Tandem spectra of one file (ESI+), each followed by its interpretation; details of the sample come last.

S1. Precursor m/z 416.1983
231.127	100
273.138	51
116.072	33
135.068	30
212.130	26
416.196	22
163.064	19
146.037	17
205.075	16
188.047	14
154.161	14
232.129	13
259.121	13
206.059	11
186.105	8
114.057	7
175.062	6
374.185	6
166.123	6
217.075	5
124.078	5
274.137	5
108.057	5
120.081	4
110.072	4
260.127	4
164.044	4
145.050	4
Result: By mass alone: 116.072 C5H10NO2+, 114.057 C5H8NO2+. No formula scored well. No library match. RT 264 s.

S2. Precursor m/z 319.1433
277.132	100	C13H17N4O3+
231.126	89	C12H15N4O+
146.037	81
108.057	54
163.064	25
319.143	23	precursor
233.142	20	C12H17N4O+
118.041	15	C6H4N3+
164.047	15
278.135	15
186.104	11
120.056	11	C6H6N3+
232.130	11
147.039	10
148.052	9
135.068	9	C6H7N4+
136.053	9
110.073	7
81.046	5	C4H5N2+
214.099	5	C12H12N3O+
109.043	5
189.079	5
175.065	5
86.098	5	C5H12N+
273.138	4	C14H17N4O2+
203.131	4
234.145	4
161.085	4
Result: C15H19N4O4+; most likely C15H18N4O4 as [M+H]+. No structure assigned. RT 265 s.

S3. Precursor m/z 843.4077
843.407	100	precursor
771.423	6
229.157	4
344.181	3
230.115	3
245.123	2
227.109	2
772.432	2
799.419	2	C40H56N8NaO8+
213.089	2
244.133	2
116.070	2	C5H10NO2+
544.275	2
823.431	2
473.284	2
259.119	2
183.150	2	C10H19N2O+
129.106	2
528.261	2
841.420	2
431.223	2
326.210	2
616.344	2
578.313	1
213.126	1
345.184	1
263.141	1
312.192	1
Result: Ion formula probably C41H56N8NaO10+. This ion alone may not settle the call. RT 267 s.

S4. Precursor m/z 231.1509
144.082	100	C10H10N+
145.083	20
143.075	13
117.072	11
105.034	8	C7H5O+
115.056	5	C9H7+
155.060	5
118.073	4
129.057	3
92.055	3
132.082	3
127.058	3
116.058	3
155.146	3
128.052	3
145.118	3
214.056	2
144.108	2
171.107	2
214.124	2
109.065	2
167.057	2
95.086	2
140.055	2
158.098	2
194.072	2
196.118	2
229.175	2
Result: Ion formula probably C14H19N2O+. A better scan would help confirm this. RT 268 s.

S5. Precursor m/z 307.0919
307.091	100	precursor
182.086	97
183.091	41
125.006	17	C6H5OS+
184.096	8
213.050	6	C12H9N2S+
201.166	5
181.078	5
214.056	4
180.082	4	C13H10N+
215.081	4
185.071	4	C11H9N2O+
155.071	4
154.069	4
144.084	4
103.053	4
112.087	4
263.122	4
144.045	3
261.072	3
233.086	3
180.061	3
96.084	3
205.093	3
97.012	3
104.109	3
273.243	3
120.078	3
Result: Ion formula probably C18H15N2OS+. RT 269 s.

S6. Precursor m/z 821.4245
821.425	100	precursor
793.429	46	C40H57N8O9+
337.225	43
429.216	31
365.221	27
457.211	23
794.431	21
185.093	17	C8H13N2O3+
183.152	14
577.304	14
326.213	13
213.088	10
775.418	10	C40H55N8O8+
612.290	10
155.082	9	C7H11N2O2+
217.135	9	C13H17N2O+
338.228	9
611.302	9
423.225	9
252.139	8
167.083	8	C8H11N2O2+
211.145	8	C11H19N2O2+
578.303	8
240.171	7	C12H22N3O2+
430.219	7
526.272	7
458.215	7
229.155	7	C11H21N2O3+
Result: C41H57N8O10+; most likely C41H56N8O10 as [M+H]+. No structure assigned. RT 269 s.

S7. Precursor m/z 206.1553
105.071	100	C8H9+
103.055	30	C8H7+
106.075	13
106.096	7
84.039	4
128.062	3
144.084	3
77.039	3
104.056	3
107.056	3
157.077	3
164.039	3
164.128	3
80.056	3
84.958	3
204.083	3
135.061	3
188.065	3
118.064	2
169.073	2
114.102	2
137.096	2
122.075	2
135.092	2
122.093	2
130.061	2
134.069	2
172.130	2
Result: Composition C13H20NO+; not identified further. A better scan would help confirm this. RT 273 s.

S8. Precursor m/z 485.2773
211.181	100	C12H23N2O+
229.135	91	C14H17N2O+
243.150	90	C15H19N2O+
158.061	54	C10H8NO+
112.112	49	C7H14N+
239.177	40
342.217	37	C20H28N3O2+
130.066	36	C9H8N+
116.071	32	C5H10NO2+
338.207	29
324.207	28	C20H26N3O+
230.137	19
211.121	19
212.111	15
244.152	14
98.096	14	C6H12N+
467.266	14	C26H35N4O4+
184.077	13	C12H10NO+
212.183	12
257.130	11
146.061	9	C9H8NO+
127.084	8
183.184	8	C11H23N2+
343.220	8
255.171	8
97.089	8
317.094	7
252.153	7	C9H22N3O5+
Result: C26H37N4O5+; most likely C26H36N4O5 as [M+H]+. No structure assigned. RT 273 s.

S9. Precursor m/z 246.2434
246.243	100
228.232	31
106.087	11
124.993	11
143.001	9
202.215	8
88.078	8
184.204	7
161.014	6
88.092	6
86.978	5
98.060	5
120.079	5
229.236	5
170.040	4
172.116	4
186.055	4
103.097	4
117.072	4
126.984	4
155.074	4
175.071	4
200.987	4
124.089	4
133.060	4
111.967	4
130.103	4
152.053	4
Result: Ion formula probably C14H32NO2+. RT 275 s.

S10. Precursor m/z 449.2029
155.070	100	C8H11O3+
173.080	51	C8H13O4+
87.045	41	C4H7O2+
241.108	26	C12H17O5+
191.092	24	C8H15O5+
105.054	18	C4H9O3+
259.116	13	C12H19O6+
128.073	10
235.144	9
447.286	9
236.152	9
237.113	8	C13H17O4+
84.048	8
156.077	8
368.077	8
132.081	7
146.065	7
310.162	7
344.094	7
120.081	7
384.226	6
389.461	6
207.146	6
432.425	6
167.151	6
446.234	6
88.045	6
181.132	5
Result: C20H33O11+; most likely C20H32O11 as [M+H]+. No structure assigned. RT 276 s.
Possible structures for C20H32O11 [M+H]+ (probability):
- CC(O)CC(=O)OC(C)CC(=O)OC(C)CC(=O)OC(C)CC(=O)OC(C)CC(=O)O, p=0.48
- CCC(O)C(=O)OC(CC)C(=O)OC(CC)C(=O)OC(CC)C(=O)OC(CC)C(=O)O, p=0.12
- none of these, p=0.40

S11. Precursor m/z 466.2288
155.070	100	C8H11O3+
280.145	55
173.081	54	C8H13O4+
281.147	44
87.044	31	C4H7O2+
191.091	25	C8H15O5+
259.115	24	C12H19O6+
212.079	19
308.139	18
105.057	16
84.083	15
241.107	15	C12H17O5+
130.064	14
195.060	14
213.075	14	C10H13O5+
116.070	13
299.114	10
156.078	9
205.073	9	C8H13O6+
277.127	9	C12H21O7+
157.077	9
251.145	8	C18H19O+
129.101	8
185.068	8
277.055	8	C10H13O9+
309.142	8
237.117	8
311.126	8
Result: Ion formula probably C20H36NO11+. This ion alone may not settle the call. RT 276 s.

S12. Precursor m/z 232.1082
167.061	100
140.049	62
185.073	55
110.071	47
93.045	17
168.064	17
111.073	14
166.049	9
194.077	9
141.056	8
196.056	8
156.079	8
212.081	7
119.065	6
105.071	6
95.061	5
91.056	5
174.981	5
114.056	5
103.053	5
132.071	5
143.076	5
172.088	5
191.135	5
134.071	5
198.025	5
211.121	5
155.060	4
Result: Formula candidates: C12H14N3O2+, score 0.69. Top candidate: [M+H]+ of C12H13N3O2. Assuming C12H14N3O2+: main product ions: 185.073 C11H9N2O+, 172.088 C10H10N3+, 167.061 C11H7N2+, 156.079 C6H10N3O2+, 155.060 C10H7N2+, 140.049 C10H6N+, 134.071 C7H8N3+, 114.056 C5H8NO2+, 110.071 C5H8N3+, 105.071 C8H9+, 103.053 C8H7+, 95.061 C5H7N2+, 93.045 C5H5N2+. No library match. RT 277 s.

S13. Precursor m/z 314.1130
185.071	100	C11H9N2O+
167.061	83	C11H7N2+
213.066	24	C12H9N2O2+
195.055	23	C12H7N2O+
186.073	16
268.108	14	C15H14N3O2+
168.063	13
250.096	12	C15H12N3O+
140.049	6	C10H6N+
169.066	4
194.070	4
314.111	3	precursor
149.055	3
224.079	3
267.130	3
187.074	3
132.043	3
296.103	3
196.058	3
266.130	3
181.077	3
214.070	2
245.107	2
197.062	2
209.077	2
158.057	2
179.117	2
170.060	2
Result: [M+H]+ of C16H15N3O4; best candidate, uncertain: CC(O)C(NC(=O)c1cc2c(cn1)[nH]c1ccccc12)C(=O)O. RT 278 s.
Possible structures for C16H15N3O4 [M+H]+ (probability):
- CC(O)C(NC(=O)c1cc2c(cn1)[nH]c1ccccc12)C(=O)O, p=0.60
- CC(O)C(NC(=O)c1nccc2c1[nH]c1ccccc12)C(=O)O (in silico), p=0.04
- none of these, p=0.36

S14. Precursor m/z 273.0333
144.044	100	C9H6NO+
201.139	22
111.985	16	C4H2NOS+
105.069	13
271.216	13
129.997	13	C4H4NO2S+
145.049	12
116.049	11	C8H6N+
157.094	7
202.138	7
147.094	6
118.067	5
114.110	5
203.146	5
108.045	5
107.085	5
206.026	5
112.082	5
173.098	5
95.062	4
125.064	4
152.072	4
168.064	4
225.168	4
111.077	4
83.989	4	C3H2NS+
185.002	4	C6H5N2O3S+
267.765	4
Result: Ion formula probably C13H9N2O3S+. Likely class: Indoles and derivatives. RT 279 s.
Possible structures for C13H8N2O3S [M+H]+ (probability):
- Indolokine A5, O=C(O)c1csc(C(=O)c2c[nH]c3ccccc23)n1, p=0.43
- 1H-indole-3-carbonyl 1,3-thiazole-4-carboxylate, O=C(OC(=O)c1c[nH]c2ccccc12)c1cscn1, p=0.07
- none of these, p=0.50

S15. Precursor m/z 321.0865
247.086	100	C16H11N2O+
303.076	46	C18H11N2O3+
248.090	19
275.080	16	C17H11N2O2+
304.079	12
219.092	9	C15H11N2+
257.070	9	C17H9N2O+
321.083	5	precursor
276.082	4
130.065	2
229.075	2
249.091	2
277.100	2
258.073	1
132.045	1
201.161	1
285.064	1
232.110	1
257.167	1
105.037	1
158.060	1
143.095	1
187.049	1
303.018	1
86.098	1
144.043	1
84.044	1
134.073	1
Result: C18H13N2O4+; most likely C18H12N2O4 as [M+H]+. No structure assigned. RT 283 s.

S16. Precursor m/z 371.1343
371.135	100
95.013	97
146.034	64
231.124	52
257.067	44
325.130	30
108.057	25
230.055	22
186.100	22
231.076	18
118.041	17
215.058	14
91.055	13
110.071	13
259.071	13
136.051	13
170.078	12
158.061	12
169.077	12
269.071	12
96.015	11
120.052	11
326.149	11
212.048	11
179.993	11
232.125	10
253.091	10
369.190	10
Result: Neutral losses: CH2O2 to 325.130. Formula candidates: C18H19N4O5+, score 0.40. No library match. RT 285 s.

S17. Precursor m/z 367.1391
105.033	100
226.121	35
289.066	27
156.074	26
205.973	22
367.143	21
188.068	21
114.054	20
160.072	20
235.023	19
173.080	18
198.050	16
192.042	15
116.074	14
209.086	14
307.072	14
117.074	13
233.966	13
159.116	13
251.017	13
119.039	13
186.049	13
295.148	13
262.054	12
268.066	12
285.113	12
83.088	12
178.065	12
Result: Neutral losses: C2H8NO4P to 226.121. No formula scored well. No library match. RT 293 s.

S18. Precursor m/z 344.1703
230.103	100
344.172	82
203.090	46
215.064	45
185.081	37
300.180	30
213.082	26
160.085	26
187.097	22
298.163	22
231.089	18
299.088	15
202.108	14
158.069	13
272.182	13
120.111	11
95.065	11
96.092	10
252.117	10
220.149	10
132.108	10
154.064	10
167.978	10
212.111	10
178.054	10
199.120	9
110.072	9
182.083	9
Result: Neutral losses: CO2 to 300.180, CH2O2 to 298.163. No formula scored well. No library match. RT 293 s.

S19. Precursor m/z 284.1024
167.061	100	C11H7N2+
185.071	81	C11H9N2O+
238.097	24	C14H12N3O+
213.066	22	C12H9N2O2+
186.074	13
168.063	12
195.055	12	C12H7N2O+
140.049	9	C10H6N+
239.101	4
284.102	4	precursor
196.058	4
214.069	3
181.076	2
194.071	2
141.053	1
169.064	1
Result: [M+H]+ of C15H13N3O3; best candidate, uncertain: 2-(9H-pyrido[3,4-b]indole-3-carbonylamino)propanoic acid, CC(NC(=O)c1cc2c(cn1)[nH]c1ccccc12)C(=O)O. RT 294 s.
Possible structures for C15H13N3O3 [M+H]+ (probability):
- 2-(9H-pyrido[3,4-b]indole-3-carbonylamino)propanoic acid, CC(NC(=O)c1cc2c(cn1)[nH]c1ccccc12)C(=O)O, p=0.51
- CC(NC(=O)c1nccc2c1[nH]c1ccccc12)C(=O)O (in silico), p=0.08
- none of these, p=0.41

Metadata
Source given for the study: environmental samples
Acquired on: maXis
Preparation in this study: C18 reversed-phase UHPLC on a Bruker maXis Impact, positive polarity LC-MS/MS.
Setting: cave
Material: bacterial isolate
Study: Cave Bacteria Metabolic Profiling
